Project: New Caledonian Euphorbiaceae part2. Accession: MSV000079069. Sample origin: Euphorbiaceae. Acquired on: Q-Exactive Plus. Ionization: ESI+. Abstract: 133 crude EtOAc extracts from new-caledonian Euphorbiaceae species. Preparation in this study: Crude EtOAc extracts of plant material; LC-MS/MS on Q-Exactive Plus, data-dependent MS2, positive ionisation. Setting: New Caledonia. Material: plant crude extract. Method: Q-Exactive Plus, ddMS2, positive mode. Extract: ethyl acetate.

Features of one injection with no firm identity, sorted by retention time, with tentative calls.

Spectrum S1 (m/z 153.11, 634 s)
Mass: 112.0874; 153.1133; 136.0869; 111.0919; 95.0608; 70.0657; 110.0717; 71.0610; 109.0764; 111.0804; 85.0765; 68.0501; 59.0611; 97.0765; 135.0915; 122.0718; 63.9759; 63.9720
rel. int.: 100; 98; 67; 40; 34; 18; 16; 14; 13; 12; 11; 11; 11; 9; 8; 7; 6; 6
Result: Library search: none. No formula scored well. Small ions: 85.0765 C4H9N2+, 71.0610 C3H7N2+, 70.0657 C4H8N+, 59.0611 C2H7N2+.

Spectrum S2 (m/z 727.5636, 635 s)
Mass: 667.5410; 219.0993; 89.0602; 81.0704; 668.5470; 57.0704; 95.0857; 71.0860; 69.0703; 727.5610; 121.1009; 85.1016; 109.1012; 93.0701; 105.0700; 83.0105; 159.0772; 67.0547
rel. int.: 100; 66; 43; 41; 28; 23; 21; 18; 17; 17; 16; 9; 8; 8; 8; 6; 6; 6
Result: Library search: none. No formula scored well. Small ions: 159.0772 C6H11N2O3+, 109.1012 C8H13+, 105.0700 C8H9+, 95.0857 C7H11+, 93.0701 C7H9+, 89.0602 C4H9O2+, 85.1016 C6H13+, 81.0704 C6H9+, 71.0860 C5H11+, 69.0703 C5H9+, 67.0547 C5H7+, 57.0704 C4H9+.

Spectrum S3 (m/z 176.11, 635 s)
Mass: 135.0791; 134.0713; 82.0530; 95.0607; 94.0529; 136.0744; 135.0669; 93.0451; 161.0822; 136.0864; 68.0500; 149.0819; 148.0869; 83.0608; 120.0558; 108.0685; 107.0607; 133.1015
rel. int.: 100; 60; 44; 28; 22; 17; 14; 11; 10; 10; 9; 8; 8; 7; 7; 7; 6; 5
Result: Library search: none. No formula scored well.

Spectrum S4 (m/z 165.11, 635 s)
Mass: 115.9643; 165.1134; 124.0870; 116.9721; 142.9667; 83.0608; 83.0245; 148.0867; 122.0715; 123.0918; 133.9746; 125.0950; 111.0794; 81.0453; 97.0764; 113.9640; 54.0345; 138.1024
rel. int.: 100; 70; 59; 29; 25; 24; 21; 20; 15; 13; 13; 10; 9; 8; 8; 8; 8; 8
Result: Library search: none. No formula scored well. Small ions: 97.0764 C5H9N2+, 83.0608 C4H7N2+, 54.0345 C3H4N+.

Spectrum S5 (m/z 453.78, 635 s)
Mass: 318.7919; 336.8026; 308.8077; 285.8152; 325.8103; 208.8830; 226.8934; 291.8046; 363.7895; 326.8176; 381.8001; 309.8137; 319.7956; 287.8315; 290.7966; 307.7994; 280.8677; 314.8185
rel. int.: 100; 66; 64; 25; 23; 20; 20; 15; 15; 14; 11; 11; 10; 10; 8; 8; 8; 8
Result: Reads as inorganic or metal-containing ion. (p = 0.80)

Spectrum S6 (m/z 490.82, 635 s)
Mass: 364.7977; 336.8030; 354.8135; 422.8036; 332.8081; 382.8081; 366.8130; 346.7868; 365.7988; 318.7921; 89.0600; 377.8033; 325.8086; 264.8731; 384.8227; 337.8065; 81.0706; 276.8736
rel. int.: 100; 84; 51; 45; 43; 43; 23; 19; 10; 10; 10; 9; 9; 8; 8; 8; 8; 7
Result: Reads as inorganic or metal-containing ion. (p = 0.80)

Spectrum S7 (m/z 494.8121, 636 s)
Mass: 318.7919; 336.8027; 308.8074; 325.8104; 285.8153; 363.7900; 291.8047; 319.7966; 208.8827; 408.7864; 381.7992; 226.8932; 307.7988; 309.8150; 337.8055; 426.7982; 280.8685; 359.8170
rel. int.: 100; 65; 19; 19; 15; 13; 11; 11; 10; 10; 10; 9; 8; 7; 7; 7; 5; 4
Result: Reads as inorganic or metal-containing ion. (p = 0.80)

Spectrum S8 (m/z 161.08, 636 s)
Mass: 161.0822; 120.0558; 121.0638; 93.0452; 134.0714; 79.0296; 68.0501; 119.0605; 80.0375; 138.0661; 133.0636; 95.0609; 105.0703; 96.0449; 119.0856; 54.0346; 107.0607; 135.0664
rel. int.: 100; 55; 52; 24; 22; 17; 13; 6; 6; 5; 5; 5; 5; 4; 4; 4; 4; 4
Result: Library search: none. No formula scored well. Small ions: 107.0607 C6H7N2+, 96.0449 C5H6NO+, 95.0609 C5H7N2+, 93.0452 C5H5N2+, 79.0296 C4H3N2+, 68.0501 C4H6N+, 54.0346 C3H4N+.

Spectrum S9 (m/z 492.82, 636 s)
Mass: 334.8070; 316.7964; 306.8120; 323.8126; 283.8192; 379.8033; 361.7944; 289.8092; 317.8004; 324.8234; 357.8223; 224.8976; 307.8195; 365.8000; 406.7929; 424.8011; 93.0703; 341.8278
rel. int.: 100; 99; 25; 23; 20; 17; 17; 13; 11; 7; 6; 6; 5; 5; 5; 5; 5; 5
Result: Reads as inorganic or metal-containing ion. (p = 0.80)

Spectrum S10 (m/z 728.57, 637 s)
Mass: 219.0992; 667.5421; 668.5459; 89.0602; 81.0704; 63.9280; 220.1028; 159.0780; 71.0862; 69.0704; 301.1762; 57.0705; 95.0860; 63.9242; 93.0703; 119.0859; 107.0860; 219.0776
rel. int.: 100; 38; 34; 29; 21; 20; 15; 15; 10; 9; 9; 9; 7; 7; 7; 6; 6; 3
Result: Best ion formula, uncertain: C42H80O7P+. What was isolated is the M+1 isotope of that ion.

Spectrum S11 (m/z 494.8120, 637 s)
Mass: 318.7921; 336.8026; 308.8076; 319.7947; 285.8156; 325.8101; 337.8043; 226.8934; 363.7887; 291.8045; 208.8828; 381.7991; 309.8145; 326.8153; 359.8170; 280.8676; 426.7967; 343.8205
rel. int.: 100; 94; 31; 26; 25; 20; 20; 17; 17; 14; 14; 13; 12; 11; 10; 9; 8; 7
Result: Reads as inorganic or metal-containing ion. (p = 0.80)

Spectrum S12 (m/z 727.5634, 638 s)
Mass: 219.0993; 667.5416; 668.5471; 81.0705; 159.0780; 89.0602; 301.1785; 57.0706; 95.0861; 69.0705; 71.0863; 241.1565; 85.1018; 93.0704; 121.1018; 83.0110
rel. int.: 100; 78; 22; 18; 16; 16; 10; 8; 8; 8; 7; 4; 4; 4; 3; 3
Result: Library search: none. No formula scored well. Small ions: 95.0861 C7H11+, 89.0602 C4H9O2+, 81.0705 C6H9+, 71.0863 C5H11+, 69.0705 C5H9+, 57.0706 C4H9+.

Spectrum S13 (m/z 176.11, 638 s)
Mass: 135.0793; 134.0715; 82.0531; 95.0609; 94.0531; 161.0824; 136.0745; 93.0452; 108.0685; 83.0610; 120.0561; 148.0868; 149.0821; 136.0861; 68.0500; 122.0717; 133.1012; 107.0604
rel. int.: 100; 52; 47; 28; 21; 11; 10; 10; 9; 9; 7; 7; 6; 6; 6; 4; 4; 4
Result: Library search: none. No formula scored well.

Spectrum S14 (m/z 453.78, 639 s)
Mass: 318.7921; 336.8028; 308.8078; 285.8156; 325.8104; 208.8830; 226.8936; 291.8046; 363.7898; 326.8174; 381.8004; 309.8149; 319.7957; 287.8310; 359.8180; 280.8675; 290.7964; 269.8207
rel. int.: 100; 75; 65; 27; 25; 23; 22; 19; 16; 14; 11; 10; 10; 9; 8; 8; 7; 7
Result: Reads as inorganic or metal-containing ion. (p = 0.80)

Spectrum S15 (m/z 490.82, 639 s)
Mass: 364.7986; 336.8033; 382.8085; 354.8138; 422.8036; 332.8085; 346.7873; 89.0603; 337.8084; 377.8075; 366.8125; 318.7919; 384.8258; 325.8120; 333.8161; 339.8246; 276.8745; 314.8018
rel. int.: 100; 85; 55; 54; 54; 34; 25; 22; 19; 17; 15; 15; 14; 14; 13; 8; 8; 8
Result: Reads as inorganic or metal-containing ion. (p = 0.80)

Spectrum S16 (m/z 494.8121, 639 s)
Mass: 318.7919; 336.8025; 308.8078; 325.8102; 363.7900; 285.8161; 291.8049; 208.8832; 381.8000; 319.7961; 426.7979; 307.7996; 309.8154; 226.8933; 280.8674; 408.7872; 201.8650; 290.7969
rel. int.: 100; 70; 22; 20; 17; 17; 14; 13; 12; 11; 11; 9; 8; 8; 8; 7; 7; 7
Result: Reads as inorganic or metal-containing ion. (p = 0.80)

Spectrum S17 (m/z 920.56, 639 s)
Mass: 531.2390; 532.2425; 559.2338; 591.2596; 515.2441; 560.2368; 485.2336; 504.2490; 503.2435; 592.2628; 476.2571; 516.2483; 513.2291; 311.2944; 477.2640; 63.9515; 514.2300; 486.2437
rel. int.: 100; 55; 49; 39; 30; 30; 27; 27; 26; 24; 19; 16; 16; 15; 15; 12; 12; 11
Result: Ion C55H75N4O8+, likely [M+H]+ of C55H74N4O8; structure open. Class: Tetrapyrroles and derivatives. What was isolated is the M+1 isotope of that ion. (p = 0.77)

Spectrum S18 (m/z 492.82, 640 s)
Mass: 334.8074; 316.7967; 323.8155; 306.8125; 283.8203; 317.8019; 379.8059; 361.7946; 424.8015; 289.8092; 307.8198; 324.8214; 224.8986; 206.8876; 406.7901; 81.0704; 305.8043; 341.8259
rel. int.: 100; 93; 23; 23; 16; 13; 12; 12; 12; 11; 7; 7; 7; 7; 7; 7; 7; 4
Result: Reads as inorganic or metal-containing ion. (p = 0.80)

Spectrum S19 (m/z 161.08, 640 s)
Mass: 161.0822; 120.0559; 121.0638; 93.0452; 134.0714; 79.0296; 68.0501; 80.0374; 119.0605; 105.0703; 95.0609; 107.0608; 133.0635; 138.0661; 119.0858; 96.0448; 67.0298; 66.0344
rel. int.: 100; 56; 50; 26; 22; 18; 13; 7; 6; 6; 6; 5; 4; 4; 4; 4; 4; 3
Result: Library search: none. No formula scored well. Small ions: 107.0608 C6H7N2+, 96.0448 C5H6NO+, 95.0609 C5H7N2+, 93.0452 C5H5N2+, 79.0296 C4H3N2+, 68.0501 C4H6N+, 67.0298 C3H3N2+, 66.0344 C4H4N+.

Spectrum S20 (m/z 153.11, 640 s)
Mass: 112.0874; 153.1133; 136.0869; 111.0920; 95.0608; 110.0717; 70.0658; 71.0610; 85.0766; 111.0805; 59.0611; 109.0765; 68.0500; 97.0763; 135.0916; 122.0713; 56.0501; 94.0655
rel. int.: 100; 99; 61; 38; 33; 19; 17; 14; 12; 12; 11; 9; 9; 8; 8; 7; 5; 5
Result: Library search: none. No formula scored well. Small ions: 85.0766 C4H9N2+, 71.0610 C3H7N2+, 70.0658 C4H8N+, 59.0611 C2H7N2+.

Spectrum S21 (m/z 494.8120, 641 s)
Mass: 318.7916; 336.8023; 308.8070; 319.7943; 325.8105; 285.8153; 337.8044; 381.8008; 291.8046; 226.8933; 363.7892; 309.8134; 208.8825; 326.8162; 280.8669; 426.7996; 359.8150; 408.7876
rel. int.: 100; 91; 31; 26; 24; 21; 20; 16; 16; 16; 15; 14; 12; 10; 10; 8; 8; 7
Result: Reads as inorganic or metal-containing ion. (p = 0.80)

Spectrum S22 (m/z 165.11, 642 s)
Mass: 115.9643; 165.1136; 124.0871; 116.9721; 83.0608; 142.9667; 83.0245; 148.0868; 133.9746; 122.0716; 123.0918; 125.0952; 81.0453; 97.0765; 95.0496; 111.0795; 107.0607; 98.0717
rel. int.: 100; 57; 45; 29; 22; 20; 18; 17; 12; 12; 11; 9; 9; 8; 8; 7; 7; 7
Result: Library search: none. No formula scored well. Small ions: 98.0717 C4H8N3+, 97.0765 C5H9N2+, 83.0608 C4H7N2+.

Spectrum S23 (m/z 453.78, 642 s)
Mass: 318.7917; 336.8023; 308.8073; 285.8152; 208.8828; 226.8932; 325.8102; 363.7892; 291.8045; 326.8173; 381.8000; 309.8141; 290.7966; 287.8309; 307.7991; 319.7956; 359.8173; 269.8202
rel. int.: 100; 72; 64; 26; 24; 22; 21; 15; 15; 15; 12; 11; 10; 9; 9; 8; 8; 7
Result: Reads as inorganic or metal-containing ion. (p = 0.80)

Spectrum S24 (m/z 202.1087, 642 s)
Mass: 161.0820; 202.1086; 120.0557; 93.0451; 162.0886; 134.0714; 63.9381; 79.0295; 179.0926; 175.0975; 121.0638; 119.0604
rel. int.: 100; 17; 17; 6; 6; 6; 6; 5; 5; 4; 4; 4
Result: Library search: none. No formula scored well. Small ions: 134.0714 C7H8N3+, 120.0557 C6H6N3+, 93.0451 C5H5N2+, 79.0295 C4H3N2+.

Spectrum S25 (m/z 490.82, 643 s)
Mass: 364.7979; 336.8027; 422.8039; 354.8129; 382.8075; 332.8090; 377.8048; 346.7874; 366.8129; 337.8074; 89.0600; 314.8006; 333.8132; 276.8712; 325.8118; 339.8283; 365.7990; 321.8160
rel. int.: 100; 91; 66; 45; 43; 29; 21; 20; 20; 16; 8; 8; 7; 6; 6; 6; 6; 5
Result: Reads as inorganic or metal-containing ion. (p = 0.80)
